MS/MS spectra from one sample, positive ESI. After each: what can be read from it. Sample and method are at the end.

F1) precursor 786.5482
top, > 60 %: 786.5493 [precursor]
low, ≤ 5 %: 117.0942 175.1371 186.1276 233.1789 273.1884 [C18H25O2+] 389.2513 447.3013 448.2990 505.3381 563.3831 621.4326 679.4724 737.5009 783.6076 784.6052
ID: Ion formula probably C44H78NNaO7P+. This ion alone may not settle the call. Estimated probability 0.62. tR 572 s.

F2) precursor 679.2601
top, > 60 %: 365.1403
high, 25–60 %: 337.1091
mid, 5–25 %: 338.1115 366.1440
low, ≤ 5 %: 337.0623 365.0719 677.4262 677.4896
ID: Tentative formulas, best first: C33H43O15+, score 0.39. tR 582 s.

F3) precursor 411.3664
top, > 60 %: 411.3661 [precursor]
mid, 5–25 %: 81.0672 95.0829 107.0872 [C8H11+] 109.1016 [C8H13+] 121.1047 123.1172 [C9H15+] 135.1157 [C10H15+] 136.1188 145.1027 [C11H13+] 147.1165 [C11H15+] 157.0985 159.1172 [C12H15+] 163.1500 [C12H19+] 173.1329 [C13H17+] 175.1489 [C13H19+]
low, ≤ 5 %: 201.1674 217.1971 [C16H25+]
ID: Composition C29H47O+; not identified further. A better scan would help confirm this. Estimated probability 0.90. tR 607 s.
Ranked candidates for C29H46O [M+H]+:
  0.05 CC(=CCC(C)C1CC1C)C1CCC2C3CC=C4CC(O)CCC4(C)C3CCC12C
  0.04 C=C(C(C)C)C1CC1C(C)C1CCC2C3CC=C4CC(O)CCC4(C)C3CCC12C
  0.04 22-Dehydroclerosterol, C=C(C)C(C=CC(C)C1CCC2C3CC=C4CC(O)CCC4(C)C3CCC12C)CC
  0.03 CC(C)=C1C(C)C1CC(C)C1CCC2C3CC=C4CC(O)CCC4(C)C3CCC12C
  0.84 not listed

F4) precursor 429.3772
top, > 60 %: 165.0928 [C10H13O2+]
high, 25–60 %: 191.1067 [C12H15O2+]
mid, 5–25 %: 135.0791 [C9H11O+] 149.0973 [C10H13O+] 159.1162 [C12H15+] 163.1142 164.1167 166.0971 173.1328 [C13H17+] 175.1159 177.0943 192.1130 205.1260 206.1278 219.1390 [C14H19O2+] 233.1549 [C15H21O2+] 303.2307 [C20H31O2+] 429.3768 [precursor]
ID: Composition C29H49O2+; not identified further. Class: Prenol lipids. A better scan would help confirm this. Estimated probability 0.93. tR 607 s.
Ranked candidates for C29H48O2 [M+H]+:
  0.30 C=C(C)CCCC(C)CCCC(C)CCCC1(C)CCc2c(C)c(O)c(C)c(C)c2O1
  0.03 C=C(C)C(CCC(C)CCCC(C)C)CCC1(C)CCc2c(C)c(O)c(C)c(C)c2O1
  0.67 not listed

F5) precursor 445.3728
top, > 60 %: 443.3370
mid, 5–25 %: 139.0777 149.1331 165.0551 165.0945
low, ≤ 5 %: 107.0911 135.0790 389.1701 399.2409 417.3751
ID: Ion formula probably C29H49O3+. A better scan would help confirm this. Some main peaks are unassigned, so the spectrum may be mixed. tR 610 s.

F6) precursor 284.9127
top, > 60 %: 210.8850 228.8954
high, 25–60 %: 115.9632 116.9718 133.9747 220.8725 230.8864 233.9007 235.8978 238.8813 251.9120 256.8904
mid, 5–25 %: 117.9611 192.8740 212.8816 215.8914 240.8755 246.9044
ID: Reads as inorganic or metal-containing ion. Estimated probability 0.80. tR 623 s.

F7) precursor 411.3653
top, > 60 %: 411.3650 [precursor]
mid, 5–25 %: 95.0863 [C7H11+] 97.0974 109.1021 [C8H13+] 121.1010 [C9H13+] 123.1188 [C9H15+] 135.1196 137.1317 [C10H17+] 145.0994 149.1343 [C11H17+] 161.0999 163.1143 163.1502 [C12H19+] 175.1128 [C12H15O+] 177.1666 215.1453 [C15H19O+] 275.2785 276.2788
ID: Likely formula C29H46O ([M+H]+, ion C29H47O+). Class: Steroids and steroid derivatives. A better scan would help confirm this. Estimated probability 0.76. tR 633 s.
Ranked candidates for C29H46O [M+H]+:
  0.35 Stigmasta-4,6-dien-3-one, CCC(CCC(C)C1CCC2C3C=CC4=CC(=O)CCC4(C)C3CCC12C)C(C)C
  0.06 Stigmasta-3,5-dien-7-one, CCC(CCC(C)C1CCC2C3C(=O)C=C4C=CCCC4(C)C3CCC12C)C(C)C
  0.59 not listed

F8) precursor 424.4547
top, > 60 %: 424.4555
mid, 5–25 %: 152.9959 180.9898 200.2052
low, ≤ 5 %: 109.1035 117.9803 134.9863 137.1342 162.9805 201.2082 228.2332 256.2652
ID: Ion formula probably C28H58NO+. A better scan would help confirm this. tR 649 s.

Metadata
Source: Homo sapiens
MS platform: maXis
Preparation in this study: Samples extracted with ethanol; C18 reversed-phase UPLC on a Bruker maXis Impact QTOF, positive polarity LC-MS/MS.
Sample: clinical group: healthy late preterm infant; material: skin swab; method: C18 RP-UPLC maXis Impact positive mode
